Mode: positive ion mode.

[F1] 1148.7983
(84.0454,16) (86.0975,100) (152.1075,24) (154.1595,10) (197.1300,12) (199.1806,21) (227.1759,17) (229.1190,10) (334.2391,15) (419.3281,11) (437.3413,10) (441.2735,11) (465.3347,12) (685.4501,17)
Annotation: Small ions: 154.1595 C10H20N+, 152.1075 C9H14NO+, 86.0975 C5H12N+, 84.0454 C4H6NO+. Possible markers: 86.0975 (leucine or isoleucine immonium), 84.0454 (glutamate or glutamine fragment). No formula scored well. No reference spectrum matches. RT 8.4 min.

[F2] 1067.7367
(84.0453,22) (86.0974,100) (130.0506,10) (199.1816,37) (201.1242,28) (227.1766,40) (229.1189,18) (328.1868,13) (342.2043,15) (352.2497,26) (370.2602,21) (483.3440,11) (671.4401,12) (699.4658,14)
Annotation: C54H99N8O13+; most likely C54H95N7O13 as [M+NH4]+. No structure assigned. Class: Peptidomimetics. (p = 0.94). RT 8.1 min.
Ranked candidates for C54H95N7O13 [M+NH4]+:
Surfactin D, CC(C)CCCCCCCCCCC1CC(=O)NC(CCC(=O)O)C(=O)NC(CC(C)C)C(=O)NC(CC(C)C)C(=O)NC(C(C)C)C(=O)NC(CC(=O)O)C(=O)NC(CC(C)C)C(=O)NC(CC(C)C)C(=O)O1: 10%
not listed: 90%
Fragment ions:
370.2602 = C20H36NO5+
352.2497 = C20H34NO4+
229.1189 = C10H17N2O4+
227.1766 = C12H23N2O2+
201.1242 = C9H17N2O3+
199.1816 = C11H23N2O+
130.0506 = C5H8NO3+
86.0974 = C5H12N+
84.0453 = C4H6NO+

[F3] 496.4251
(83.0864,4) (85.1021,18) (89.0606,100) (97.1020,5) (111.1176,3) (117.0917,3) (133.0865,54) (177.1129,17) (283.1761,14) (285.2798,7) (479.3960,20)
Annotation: Tentatively 3,6,9,12,15,18-Hexaoxadotriacontan-1-ol, CCCCCCCCCCCCCCOCCOCCOCCOCCOCCOCCO or a related isomer (C26H54O7, [M+NH4]+). Class: Organooxygen compounds. (p = 0.52). RT 8.0 min.
Ranked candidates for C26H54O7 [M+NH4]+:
3,6,9,12,15,18-Hexaoxadotriacontan-1-ol, CCCCCCCCCCCCCCOCCOCCOCCOCCOCCOCCO: 34%
not listed: 66%
Fragment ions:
479.3960 = C26H55O7+ loss of NH3
283.1761 = C12H27O7+
97.1020 = C7H13+
85.1021 = C6H13+

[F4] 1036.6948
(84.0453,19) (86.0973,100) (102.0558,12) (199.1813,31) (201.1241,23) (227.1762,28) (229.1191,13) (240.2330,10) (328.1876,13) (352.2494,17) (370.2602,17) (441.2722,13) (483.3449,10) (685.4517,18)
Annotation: C53H94N7O13+; most likely C53H93N7O13 as [M+H]+. No structure assigned. Class: Peptidomimetics. (p = 1.00). RT 8.3 min.
Ranked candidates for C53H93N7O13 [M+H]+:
Surfactin C, CC(C)CCCCCCCCCC1CC(O)=NC(CCC(=O)O)C(O)=NC(CC(C)C)C(O)=NC(CC(C)C)C(O)=NC(C(C)C)C(O)=NC(CC(=O)O)C(O)=NC(CC(C)C)C(O)=NC(CC(C)C)C(=O)O1: 30%
CCCCCCCCCCCCC1CC(=O)NC(CCC(=O)O)C(=O)NC(CC(C)C)C(=O)NC(CC(C)C)C(=O)NC(C(C)C)C(=O)NC(CC(=O)O)C(=O)NC(CC(C)C)C(=O)NC(CC(C)C)C(=O)O1: 15%
CC(C)CCCCCCCCCCC1OC(=O)C(CC(C)C)NC(=O)C(CC(C)C)NC(=O)C(CC(=O)O)NC(=O)C(C(C)C)NC(=O)C(CC(C)C)NC(=O)C(CC(C)C)NC(=O)C(CCC(=O)O)NC1=O: 7%
CCC(C)CCCCCCCCC1CC(O)=NC(CCC(=O)O)C(O)=NC(CC(C)C)C(O)=NC(CC(C)C)C(O)=NC(C(C)C)C(O)=NC(CC(=O)O)C(O)=NC(CC(C)C)C(O)=NC(CC(C)C)C(=O)O1: 6%
CCC(C)CCCCCCCCC1CC(=O)NC(CCC(=O)O)C(=O)NC(CC(C)C)C(=O)NC(CC(C)C)C(=O)NC(C(C)C)C(=O)NC(CC(=O)O)C(=O)NC(CC(C)C)C(=O)NC(C(C)CC)C(=O)O1: 5%
not listed: 37%
Fragment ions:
370.2602 = C20H36NO5+
352.2494 = C20H34NO4+
328.1876 = C15H26N3O5+
240.2330 = C15H30NO+
229.1191 = C10H17N2O4+
227.1762 = C12H23N2O2+
201.1241 = C9H17N2O3+
199.1813 = C11H23N2O+
102.0558 = C4H8NO2+
86.0973 = C5H12N+
84.0453 = C4H6NO+

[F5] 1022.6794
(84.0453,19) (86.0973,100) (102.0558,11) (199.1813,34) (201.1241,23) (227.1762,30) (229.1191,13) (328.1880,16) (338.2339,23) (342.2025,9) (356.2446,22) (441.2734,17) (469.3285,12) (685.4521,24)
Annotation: C52H92N7O13+; most likely C52H91N7O13 as [M+H]+. No structure assigned. Class: Peptidomimetics. (p = 1.00). RT 8.0 min.
Ranked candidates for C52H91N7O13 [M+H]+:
Surfactin B, CC(C)CCCCCCCCC1CC(=O)NC(CCC(=O)O)C(=O)NC(CC(C)C)C(=O)NC(CC(C)C)C(=O)NC(C(C)C)C(=O)NC(CC(=O)O)C(=O)NC(CC(C)C)C(=O)NC(CC(C)C)C(=O)O1: 30%
CCC(C)CCCCCCCC1CC(=O)NC(CCC(=O)O)C(=O)NC(CC(C)C)C(=O)NC(CC(C)C)C(=O)NC(C(C)C)C(=O)NC(CC(=O)O)C(=O)NC(CC(C)C)C(=O)NC(CC(C)C)C(=O)O1: 17%
CCC(C)C1NC(=O)C(CC(C)C)NC(=O)C(CC(=O)O)NC(=O)C(C(C)C)NC(=O)C(CC(C)C)NC(=O)C(CC(C)C)NC(=O)C(CCC(=O)O)NC(=O)CC(CCCCCCCCC(C)C)OC1=O: 16%
Surfactin, CCCCCCCCCCCC1CC(=O)NC(CCC(=O)O)C(=O)NC(CC(C)C)C(=O)NC(CC(C)C)C(=O)NC(C(C)C)C(=O)NC(CC(=O)O)C(=O)NC(CC(C)C)C(=O)NC(CC(C)C)C(=O)O1: 9%
not listed: 28%
Fragment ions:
469.3285 = C25H45N2O6+
356.2446 = C19H34NO5+
338.2339 = C19H32NO4+
328.1880 = C15H26N3O5+
229.1191 = C10H17N2O4+
227.1762 = C12H23N2O2+
201.1241 = C9H17N2O3+
199.1813 = C11H23N2O+
102.0558 = C4H8NO2+
86.0973 = C5H12N+
84.0453 = C4H6NO+

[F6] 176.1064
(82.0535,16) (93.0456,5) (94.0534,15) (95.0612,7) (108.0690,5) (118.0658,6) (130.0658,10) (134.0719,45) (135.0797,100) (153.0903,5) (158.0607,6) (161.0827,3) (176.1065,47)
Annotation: Small ions: 134.0719 C7H8N3+, 130.0658 C9H8N+, 118.0658 C8H8N+. No formula scored well. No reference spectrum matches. RT 8.1 min.

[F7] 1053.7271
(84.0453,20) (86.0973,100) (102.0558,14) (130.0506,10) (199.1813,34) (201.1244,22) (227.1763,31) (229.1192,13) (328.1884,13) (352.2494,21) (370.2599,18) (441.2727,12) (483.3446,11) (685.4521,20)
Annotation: Tentatively CCCCCCCCCCCCC1CC(=O)NC(CCC(=O)O)C(=O)NC(CC(C)C)C(=O)NC(CC(C)C)C(=O)NC(C(C)C)C(=O)NC(CC(=O)O)C(=O)NC(CC(C)C)C(=O)NC(CC(C)C)C(=O)O1 or a related isomer (C53H93N7O13, [M+NH4]+). Class: Peptidomimetics. (p = 0.52). RT 8.1 min.
Ranked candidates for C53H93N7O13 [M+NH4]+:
CCCCCCCCCCCCC1CC(=O)NC(CCC(=O)O)C(=O)NC(CC(C)C)C(=O)NC(CC(C)C)C(=O)NC(C(C)C)C(=O)NC(CC(=O)O)C(=O)NC(CC(C)C)C(=O)NC(CC(C)C)C(=O)O1: 6%
Surfactin C, CC(C)CCCCCCCCCC1CC(O)=NC(CCC(=O)O)C(O)=NC(CC(C)C)C(O)=NC(CC(C)C)C(O)=NC(C(C)C)C(O)=NC(CC(=O)O)C(O)=NC(CC(C)C)C(O)=NC(CC(C)C)C(=O)O1: 6%
not listed: 88%
Fragment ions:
370.2599 = C20H36NO5+
352.2494 = C20H34NO4+
229.1192 = C10H17N2O4+
227.1763 = C12H23N2O2+
201.1244 = C9H17N2O3+
199.1813 = C11H23N2O+
130.0506 = C5H8NO3+
102.0558 = C4H8NO2+
86.0973 = C5H12N+
84.0453 = C4H6NO+

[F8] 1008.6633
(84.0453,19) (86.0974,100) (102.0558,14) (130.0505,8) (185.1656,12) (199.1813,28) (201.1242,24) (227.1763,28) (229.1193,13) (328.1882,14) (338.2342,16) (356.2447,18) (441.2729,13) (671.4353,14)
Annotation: C51H90N7O13+; most likely C51H89N7O13 as [M+H]+. No structure assigned. Class: Peptidomimetics. (p = 0.99). RT 8.0 min.
Ranked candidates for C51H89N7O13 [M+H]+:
CC(C)CCCCCCCCC1CC(=O)NC(CCC(=O)O)C(=O)NC(CC(C)C)C(=O)NC(CC(C)C)C(=O)NC(C(C)C)C(=O)NC(CC(=O)O)C(=O)NC(CC(C)C)C(=O)NC(C(C)C)C(=O)O1: 27%
CCCCCCCCCCCC1CC(=O)NC(CCC(=O)O)C(=O)NC(CC(C)C)C(=O)NC(CC(C)C)C(=O)NC(C(C)C)C(=O)NC(CC(=O)O)C(=O)NC(CC(C)C)C(=O)NC(C(C)C)C(=O)O1 (in silico): 5%
CCC(C)CCCCCCCC1CC(=O)NC(CCC(=O)O)C(=O)NC(CC(C)C)C(=O)NC(CC(C)C)C(=O)NC(C(C)C)C(=O)NC(CC(=O)O)C(=O)NC(CC(C)C)C(=O)NC(C(C)C)C(=O)O1: 4%
not listed: 64%
Fragment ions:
328.1882 = C15H26N3O5+
229.1193 = C10H17N2O4+
227.1763 = C12H23N2O2+
201.1242 = C9H17N2O3+
199.1813 = C11H23N2O+
185.1656 = C10H21N2O+
130.0505 = C5H8NO3+
102.0558 = C4H8NO2+
86.0974 = C5H12N+
84.0453 = C4H6NO+

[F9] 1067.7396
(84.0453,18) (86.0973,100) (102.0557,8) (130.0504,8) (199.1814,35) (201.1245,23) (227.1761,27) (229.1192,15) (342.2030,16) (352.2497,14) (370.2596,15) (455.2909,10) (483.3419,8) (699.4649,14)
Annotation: C54H99N8O13+; most likely C54H95N7O13 as [M+NH4]+. No structure assigned. Class: Peptidomimetics. (p = 0.95). RT 8.1 min.
Ranked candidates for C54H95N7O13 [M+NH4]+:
Surfactin D, CC(C)CCCCCCCCCCC1CC(=O)NC(CCC(=O)O)C(=O)NC(CC(C)C)C(=O)NC(CC(C)C)C(=O)NC(C(C)C)C(=O)NC(CC(=O)O)C(=O)NC(CC(C)C)C(=O)NC(CC(C)C)C(=O)O1: 10%
not listed: 90%
Fragment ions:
370.2596 = C20H36NO5+
352.2497 = C20H34NO4+
342.2030 = C16H28N3O5+
229.1192 = C10H17N2O4+
227.1761 = C12H23N2O2+
201.1245 = C9H17N2O3+
199.1814 = C11H23N2O+
130.0504 = C5H8NO3+
102.0557 = C4H8NO2+
86.0973 = C5H12N+
84.0453 = C4H6NO+

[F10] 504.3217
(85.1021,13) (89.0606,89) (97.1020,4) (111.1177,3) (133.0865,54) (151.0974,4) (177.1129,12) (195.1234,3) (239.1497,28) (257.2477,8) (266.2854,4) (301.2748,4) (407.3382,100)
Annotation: Tentatively C12-alkyl-5-ethoxy-sulfate, CCCCCCCCCCCCOCCOCCOCCOCCOCCOS(=O)(=O)O or a related isomer (C22H46O9S, [M+NH4]+). Class: Organic sulfuric acids and derivatives. (p = 0.58). RT 8.3 min.
Ranked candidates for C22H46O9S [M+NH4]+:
C12-alkyl-5-ethoxy-sulfate, CCCCCCCCCCCCOCCOCCOCCOCCOCCOS(=O)(=O)O: 58%
not listed: 42%
Fragment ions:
407.3382 = C22H47O6+ loss of H3NO3S
257.2477 = C16H33O2+
239.1497 = C10H23O6+
177.1129 = C8H17O4+
151.0974 = C6H15O4+
133.0865 = C6H13O3+
89.0606 = C4H9O2+
85.1021 = C6H13+

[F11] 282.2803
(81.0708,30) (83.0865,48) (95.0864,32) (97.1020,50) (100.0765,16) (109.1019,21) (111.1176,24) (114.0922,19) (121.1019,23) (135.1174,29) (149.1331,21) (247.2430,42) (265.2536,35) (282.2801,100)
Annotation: Tentatively the lipid FA 18:1 amide (C18H35NO, [M+H]+). (p = 0.52). RT 8.0 min.
Fragment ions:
282.2801 = precursor
265.2536 = C18H33O+ loss of NH3
247.2430 = C18H31+ loss of H2O + NH3
149.1331 = C11H17+
135.1174 = C10H15+
121.1019 = C9H13+
114.0922 = C6H12NO+
111.1176 = C8H15+
109.1019 = C8H13+
100.0765 = C5H10NO+
97.1020 = C7H13+
95.0864 = C7H11+
83.0865 = C6H11+
81.0708 = C6H9+

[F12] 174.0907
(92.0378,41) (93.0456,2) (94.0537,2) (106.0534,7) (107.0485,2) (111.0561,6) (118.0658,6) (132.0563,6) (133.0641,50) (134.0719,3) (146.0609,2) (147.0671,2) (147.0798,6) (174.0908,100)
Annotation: Precursor loses HCN to 147.0798. Small ions: 134.0719 C7H8N3+, 132.0563 C7H6N3+, 118.0658 C8H8N+. No formula scored well. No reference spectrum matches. RT 8.2 min.

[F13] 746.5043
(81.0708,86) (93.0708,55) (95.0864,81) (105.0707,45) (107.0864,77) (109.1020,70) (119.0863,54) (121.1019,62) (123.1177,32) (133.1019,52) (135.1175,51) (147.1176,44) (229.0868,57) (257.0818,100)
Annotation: Small ions: 147.1176 C11H15+, 135.1175 C10H15+, 133.1019 C10H13+, 123.1177 C9H15+, 121.1019 C9H13+, 119.0863 C9H11+, 109.1020 C8H13+, 107.0864 C8H11+, 105.0707 C8H9+, 95.0864 C7H11+, 93.0708 C7H9+, 81.0708 C6H9+. Tentative formulas, best first: C46H68NO7+ (100% of fragment height). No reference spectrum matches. RT 8.3 min.

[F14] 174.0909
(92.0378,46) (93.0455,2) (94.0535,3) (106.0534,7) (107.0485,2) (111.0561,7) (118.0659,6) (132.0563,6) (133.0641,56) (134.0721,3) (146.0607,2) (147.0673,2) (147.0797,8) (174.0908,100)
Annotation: Precursor loses HCN to 147.0797. Small ions: 134.0721 C7H8N3+, 132.0563 C7H6N3+, 118.0659 C8H8N+. No formula scored well. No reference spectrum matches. RT 8.4 min.

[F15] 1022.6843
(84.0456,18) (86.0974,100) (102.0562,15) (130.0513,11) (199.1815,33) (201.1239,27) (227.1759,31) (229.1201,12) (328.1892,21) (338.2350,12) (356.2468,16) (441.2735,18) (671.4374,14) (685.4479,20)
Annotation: C52H92N7O13+; most likely C52H91N7O13 as [M+H]+. No structure assigned. Class: Peptidomimetics. (p = 0.97). RT 8.4 min.
Ranked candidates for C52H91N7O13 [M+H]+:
Surfactin B, CC(C)CCCCCCCCC1CC(=O)NC(CCC(=O)O)C(=O)NC(CC(C)C)C(=O)NC(CC(C)C)C(=O)NC(C(C)C)C(=O)NC(CC(=O)O)C(=O)NC(CC(C)C)C(=O)NC(CC(C)C)C(=O)O1: 30%
CCC(C)CCCCCCCC1CC(=O)NC(CCC(=O)O)C(=O)NC(CC(C)C)C(=O)NC(CC(C)C)C(=O)NC(C(C)C)C(=O)NC(CC(=O)O)C(=O)NC(CC(C)C)C(=O)NC(CC(C)C)C(=O)O1: 17%
CCC(C)C1NC(=O)C(CC(C)C)NC(=O)C(CC(=O)O)NC(=O)C(C(C)C)NC(=O)C(CC(C)C)NC(=O)C(CC(C)C)NC(=O)C(CCC(=O)O)NC(=O)CC(CCCCCCCCC(C)C)OC1=O: 16%
Surfactin, CCCCCCCCCCCC1CC(=O)NC(CCC(=O)O)C(=O)NC(CC(C)C)C(=O)NC(CC(C)C)C(=O)NC(C(C)C)C(=O)NC(CC(=O)O)C(=O)NC(CC(C)C)C(=O)NC(CC(C)C)C(=O)O1: 9%
not listed: 28%
Fragment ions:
685.4479 = C39H61N2O8+
441.2735 = C21H37N4O6+
356.2468 = C20H30N5O+
227.1759 = C12H23N2O2+
201.1239 = C9H17N2O3+
199.1815 = C11H23N2O+
130.0513 = C5H8NO3+
102.0562 = C4H8NO2+
86.0974 = C5H12N+
84.0456 = C4H6NO+

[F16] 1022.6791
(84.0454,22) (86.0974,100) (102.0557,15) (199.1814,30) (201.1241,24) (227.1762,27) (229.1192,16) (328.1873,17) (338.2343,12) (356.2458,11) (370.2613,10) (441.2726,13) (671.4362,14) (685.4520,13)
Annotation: C52H92N7O13+; most likely C52H91N7O13 as [M+H]+. No structure assigned. Class: Peptidomimetics. (p = 0.98). RT 8.3 min.
Ranked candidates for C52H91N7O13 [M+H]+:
Surfactin B, CC(C)CCCCCCCCC1CC(=O)NC(CCC(=O)O)C(=O)NC(CC(C)C)C(=O)NC(CC(C)C)C(=O)NC(C(C)C)C(=O)NC(CC(=O)O)C(=O)NC(CC(C)C)C(=O)NC(CC(C)C)C(=O)O1: 30%
CCC(C)CCCCCCCC1CC(=O)NC(CCC(=O)O)C(=O)NC(CC(C)C)C(=O)NC(CC(C)C)C(=O)NC(C(C)C)C(=O)NC(CC(=O)O)C(=O)NC(CC(C)C)C(=O)NC(CC(C)C)C(=O)O1: 17%
CCC(C)C1NC(=O)C(CC(C)C)NC(=O)C(CC(=O)O)NC(=O)C(C(C)C)NC(=O)C(CC(C)C)NC(=O)C(CC(C)C)NC(=O)C(CCC(=O)O)NC(=O)CC(CCCCCCCCC(C)C)OC1=O: 16%
Surfactin, CCCCCCCCCCCC1CC(=O)NC(CCC(=O)O)C(=O)NC(CC(C)C)C(=O)NC(CC(C)C)C(=O)NC(C(C)C)C(=O)NC(CC(=O)O)C(=O)NC(CC(C)C)C(=O)NC(CC(C)C)C(=O)O1: 9%
not listed: 28%
Fragment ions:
328.1873 = C15H26N3O5+
229.1192 = C10H17N2O4+
227.1762 = C12H23N2O2+
201.1241 = C9H17N2O3+
199.1814 = C11H23N2O+
102.0557 = C4H8NO2+
86.0974 = C5H12N+
84.0454 = C4H6NO+

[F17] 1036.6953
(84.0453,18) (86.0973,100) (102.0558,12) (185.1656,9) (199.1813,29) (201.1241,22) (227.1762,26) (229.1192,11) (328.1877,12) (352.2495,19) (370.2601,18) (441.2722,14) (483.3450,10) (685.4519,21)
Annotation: C53H94N7O13+; most likely C53H93N7O13 as [M+H]+. No structure assigned. Class: Peptidomimetics. (p = 1.00). RT 8.1 min.
Ranked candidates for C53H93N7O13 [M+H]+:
Surfactin C, CC(C)CCCCCCCCCC1CC(O)=NC(CCC(=O)O)C(O)=NC(CC(C)C)C(O)=NC(CC(C)C)C(O)=NC(C(C)C)C(O)=NC(CC(=O)O)C(O)=NC(CC(C)C)C(O)=NC(CC(C)C)C(=O)O1: 30%
CCCCCCCCCCCCC1CC(=O)NC(CCC(=O)O)C(=O)NC(CC(C)C)C(=O)NC(CC(C)C)C(=O)NC(C(C)C)C(=O)NC(CC(=O)O)C(=O)NC(CC(C)C)C(=O)NC(CC(C)C)C(=O)O1: 15%
CC(C)CCCCCCCCCCC1OC(=O)C(CC(C)C)NC(=O)C(CC(C)C)NC(=O)C(CC(=O)O)NC(=O)C(C(C)C)NC(=O)C(CC(C)C)NC(=O)C(CC(C)C)NC(=O)C(CCC(=O)O)NC1=O: 7%
CCC(C)CCCCCCCCC1CC(O)=NC(CCC(=O)O)C(O)=NC(CC(C)C)C(O)=NC(CC(C)C)C(O)=NC(C(C)C)C(O)=NC(CC(=O)O)C(O)=NC(CC(C)C)C(O)=NC(CC(C)C)C(=O)O1: 6%
CCC(C)CCCCCCCCC1CC(=O)NC(CCC(=O)O)C(=O)NC(CC(C)C)C(=O)NC(CC(C)C)C(=O)NC(C(C)C)C(=O)NC(CC(=O)O)C(=O)NC(CC(C)C)C(=O)NC(C(C)CC)C(=O)O1: 5%
not listed: 37%
Fragment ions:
370.2601 = C20H36NO5+
352.2495 = C20H34NO4+
328.1877 = C15H26N3O5+
229.1192 = C10H17N2O4+
227.1762 = C12H23N2O2+
201.1241 = C9H17N2O3+
199.1813 = C11H23N2O+
185.1656 = C10H21N2O+
102.0558 = C4H8NO2+
86.0973 = C5H12N+
84.0453 = C4H6NO+

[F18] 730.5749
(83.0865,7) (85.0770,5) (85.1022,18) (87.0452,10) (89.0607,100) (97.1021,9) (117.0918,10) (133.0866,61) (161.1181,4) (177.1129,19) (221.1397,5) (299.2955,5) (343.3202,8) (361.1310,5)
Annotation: Tentatively CCCCCCCCCCCCCCCOCCOCCOCCOCCOCCOCCOCCOCCOCCOCCOCCO or a related isomer (C37H76O12, [M+NH4]+). Class: Organooxygen compounds. (p = 0.52). RT 8.1 min.
Ranked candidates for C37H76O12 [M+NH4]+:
CCCCCCCCCCCCCCCOCCOCCOCCOCCOCCOCCOCCOCCOCCOCCOCCO: 41%
not listed: 59%
Fragment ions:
299.2955 = C19H39O2+
221.1397 = C10H21O5+
177.1129 = C8H17O4+
161.1181 = C8H17O3+
133.0866 = C6H13O3+
117.0918 = C6H13O2+
97.1021 = C7H13+
89.0607 = C4H9O2+
87.0452 = C4H7O2+
85.1022 = C6H13+
83.0865 = C6H11+

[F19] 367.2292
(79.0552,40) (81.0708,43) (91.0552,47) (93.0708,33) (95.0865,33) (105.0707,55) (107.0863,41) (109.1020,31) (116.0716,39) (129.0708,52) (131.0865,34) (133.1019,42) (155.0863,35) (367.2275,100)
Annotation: Small ions: 155.0863 C12H11+, 133.1019 C10H13+, 131.0865 C10H11+, 129.0708 C10H9+, 116.0716 C5H10NO2+, 109.1020 C8H13+, 107.0863 C8H11+, 105.0707 C8H9+, 95.0865 C7H11+, 93.0708 C7H9+, 91.0552 C7H7+, 81.0708 C6H9+, 79.0552 C6H7+. Possible markers: 91.0552 (benzyl or tropylium). No formula scored well. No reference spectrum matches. RT 8.0 min.

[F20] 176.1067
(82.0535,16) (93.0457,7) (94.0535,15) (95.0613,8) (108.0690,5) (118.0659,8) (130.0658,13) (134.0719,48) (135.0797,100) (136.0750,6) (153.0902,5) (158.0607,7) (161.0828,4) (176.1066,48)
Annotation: Precursor loses C2H6O to 130.0658. Small ions: 134.0719 C7H8N3+, 130.0658 C9H8N+, 118.0659 C8H8N+. No formula scored well. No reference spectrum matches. RT 8.4 min.

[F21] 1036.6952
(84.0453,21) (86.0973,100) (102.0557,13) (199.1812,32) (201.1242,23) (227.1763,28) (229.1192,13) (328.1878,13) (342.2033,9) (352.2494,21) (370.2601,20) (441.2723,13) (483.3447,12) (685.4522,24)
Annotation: C53H94N7O13+; most likely C53H93N7O13 as [M+H]+. No structure assigned. Class: Peptidomimetics. (p = 1.00). RT 8.4 min.
Ranked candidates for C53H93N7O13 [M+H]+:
Surfactin C, CC(C)CCCCCCCCCC1CC(O)=NC(CCC(=O)O)C(O)=NC(CC(C)C)C(O)=NC(CC(C)C)C(O)=NC(C(C)C)C(O)=NC(CC(=O)O)C(O)=NC(CC(C)C)C(O)=NC(CC(C)C)C(=O)O1: 30%
CCCCCCCCCCCCC1CC(=O)NC(CCC(=O)O)C(=O)NC(CC(C)C)C(=O)NC(CC(C)C)C(=O)NC(C(C)C)C(=O)NC(CC(=O)O)C(=O)NC(CC(C)C)C(=O)NC(CC(C)C)C(=O)O1: 15%
CC(C)CCCCCCCCCCC1OC(=O)C(CC(C)C)NC(=O)C(CC(C)C)NC(=O)C(CC(=O)O)NC(=O)C(C(C)C)NC(=O)C(CC(C)C)NC(=O)C(CC(C)C)NC(=O)C(CCC(=O)O)NC1=O: 7%
CCC(C)CCCCCCCCC1CC(O)=NC(CCC(=O)O)C(O)=NC(CC(C)C)C(O)=NC(CC(C)C)C(O)=NC(C(C)C)C(O)=NC(CC(=O)O)C(O)=NC(CC(C)C)C(O)=NC(CC(C)C)C(=O)O1: 6%
CCC(C)CCCCCCCCC1CC(=O)NC(CCC(=O)O)C(=O)NC(CC(C)C)C(=O)NC(CC(C)C)C(=O)NC(C(C)C)C(=O)NC(CC(=O)O)C(=O)NC(CC(C)C)C(=O)NC(C(C)CC)C(=O)O1: 5%
not listed: 37%
Fragment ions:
370.2601 = C20H36NO5+
352.2494 = C20H34NO4+
342.2033 = C16H28N3O5+
328.1878 = C15H26N3O5+
229.1192 = C10H17N2O4+
227.1763 = C12H23N2O2+
201.1242 = C9H17N2O3+
199.1812 = C11H23N2O+
102.0557 = C4H8NO2+
86.0973 = C5H12N+
84.0453 = C4H6NO+

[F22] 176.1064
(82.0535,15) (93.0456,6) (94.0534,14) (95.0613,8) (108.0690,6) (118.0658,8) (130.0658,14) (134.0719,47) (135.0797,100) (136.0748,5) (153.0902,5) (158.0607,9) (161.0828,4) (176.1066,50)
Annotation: Small ions: 134.0719 C7H8N3+, 130.0658 C9H8N+, 118.0658 C8H8N+. No formula scored well. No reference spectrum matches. RT 8.2 min.

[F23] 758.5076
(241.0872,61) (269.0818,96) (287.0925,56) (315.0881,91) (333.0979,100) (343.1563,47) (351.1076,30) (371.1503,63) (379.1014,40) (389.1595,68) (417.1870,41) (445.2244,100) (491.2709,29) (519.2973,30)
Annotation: No formula scored well. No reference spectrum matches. RT 8.3 min.

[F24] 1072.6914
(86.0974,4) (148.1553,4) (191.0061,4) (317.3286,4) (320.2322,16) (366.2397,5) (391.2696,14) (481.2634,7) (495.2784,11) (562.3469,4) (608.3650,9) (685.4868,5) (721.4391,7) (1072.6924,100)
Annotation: [M+Na]+ of C54H95N7O13; probably Surfactin D, CC(C)CCCCCCCCCCC1CC(=O)NC(CCC(=O)O)C(=O)NC(CC(C)C)C(=O)NC(CC(C)C)C(=O)NC(C(C)C)C(=O)NC(CC(=O)O)C(=O)NC(CC(C)C)C(=O)NC(CC(C)C)C(=O)O1 or a near isomer. Class: Peptidomimetics. (p = 0.79). RT 8.2 min.
Fragment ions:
1072.6924 = precursor
320.2322 = C16H31N3NaO2+
317.3286 = C17H41N4O+
86.0974 = C5H12N+

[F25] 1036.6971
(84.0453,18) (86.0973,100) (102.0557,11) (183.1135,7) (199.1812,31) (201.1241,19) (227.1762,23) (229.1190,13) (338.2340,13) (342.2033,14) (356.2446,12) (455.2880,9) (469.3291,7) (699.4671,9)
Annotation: Tentatively Pumilacidin B, CC(C)CCCCCCCCCC1CC(=O)NC(CCC(=O)O)C(=O)NC(CC(C)C)C(=O)NC(CC(C)C)C(=O)NC(CC(C)C)C(=O)NC(CC(=O)O)C(=O)NC(CC(C)C)C(=O)NC(C(C)C)C(=O)O1 or a related isomer (C53H93N7O13, [M+H]+). Class: Peptidomimetics. (p = 0.52). RT 8.0 min.
Fragment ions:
356.2446 = C19H34NO5+
342.2033 = C16H28N3O5+
338.2340 = C19H32NO4+
229.1190 = C10H17N2O4+
227.1762 = C12H23N2O2+
201.1241 = C9H17N2O3+
199.1812 = C11H23N2O+
183.1135 = C9H15N2O2+
102.0557 = C4H8NO2+
86.0973 = C5H12N+
84.0453 = C4H6NO+

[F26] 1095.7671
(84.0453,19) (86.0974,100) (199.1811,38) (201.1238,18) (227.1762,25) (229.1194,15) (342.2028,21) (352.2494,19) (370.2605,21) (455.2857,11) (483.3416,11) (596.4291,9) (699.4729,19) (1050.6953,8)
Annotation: Tentative composition C56H103N8O13+. (p = 0.53). RT 8.1 min.
Fragment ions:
352.2494 = C20H34NO4+
229.1194 = C10H17N2O4+
227.1762 = C12H23N2O2+
201.1238 = C9H17N2O3+
199.1811 = C11H23N2O+
86.0974 = C5H12N+
84.0453 = C4H6NO+

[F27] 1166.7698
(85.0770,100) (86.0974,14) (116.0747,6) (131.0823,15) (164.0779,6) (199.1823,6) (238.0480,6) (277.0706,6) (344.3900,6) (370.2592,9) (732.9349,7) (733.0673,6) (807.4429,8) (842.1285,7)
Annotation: Small ions: 131.0823 C5H11N2O2+, 86.0974 C5H12N+, 85.0770 C4H9N2+. No formula scored well. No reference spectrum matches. RT 8.0 min.

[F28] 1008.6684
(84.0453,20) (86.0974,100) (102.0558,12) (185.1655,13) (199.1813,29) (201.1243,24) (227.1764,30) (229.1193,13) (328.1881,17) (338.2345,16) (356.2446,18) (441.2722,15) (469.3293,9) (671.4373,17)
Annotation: C51H90N7O13+; most likely C51H89N7O13 as [M+H]+. No structure assigned. Class: Peptidomimetics. (p = 0.99). RT 8.0 min.
Ranked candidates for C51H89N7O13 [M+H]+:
CC(C)CCCCCCCCC1CC(=O)NC(CCC(=O)O)C(=O)NC(CC(C)C)C(=O)NC(CC(C)C)C(=O)NC(C(C)C)C(=O)NC(CC(=O)O)C(=O)NC(CC(C)C)C(=O)NC(C(C)C)C(=O)O1: 27%
CCCCCCCCCCCC1CC(=O)NC(CCC(=O)O)C(=O)NC(CC(C)C)C(=O)NC(CC(C)C)C(=O)NC(C(C)C)C(=O)NC(CC(=O)O)C(=O)NC(CC(C)C)C(=O)NC(C(C)C)C(=O)O1 (in silico): 5%
CCC(C)CCCCCCCC1CC(=O)NC(CCC(=O)O)C(=O)NC(CC(C)C)C(=O)NC(CC(C)C)C(=O)NC(C(C)C)C(=O)NC(CC(=O)O)C(=O)NC(CC(C)C)C(=O)NC(C(C)C)C(=O)O1: 4%
not listed: 64%
Fragment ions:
356.2446 = C19H34NO5+
328.1881 = C15H26N3O5+
229.1193 = C10H17N2O4+
227.1764 = C12H23N2O2+
201.1243 = C9H17N2O3+
199.1813 = C11H23N2O+
185.1655 = C10H21N2O+
102.0558 = C4H8NO2+
86.0974 = C5H12N+
84.0453 = C4H6NO+

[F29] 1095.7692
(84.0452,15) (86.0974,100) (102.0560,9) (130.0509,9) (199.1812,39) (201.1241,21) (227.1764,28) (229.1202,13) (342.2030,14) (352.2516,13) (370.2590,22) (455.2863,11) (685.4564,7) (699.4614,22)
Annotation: Tentative composition C56H103N8O13+. (p = 0.53). RT 8.1 min.
Fragment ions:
699.4614 = C40H63N2O8+
352.2516 = C21H30N5+
342.2030 = C16H28N3O5+
227.1764 = C12H23N2O2+
201.1241 = C9H17N2O3+
199.1812 = C11H23N2O+
130.0509 = C5H8NO3+
102.0560 = C4H8NO2+
86.0974 = C5H12N+
84.0452 = C4H6NO+

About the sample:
The study covers: Epicoccum, Bacillus
MS platform: Q Exactive
Preparation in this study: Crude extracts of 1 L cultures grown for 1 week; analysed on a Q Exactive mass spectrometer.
Material: crude extract of culture
Time: 1 week
Title: Florida Citrus Strains crude extracts - 02212020
Tags: citrus
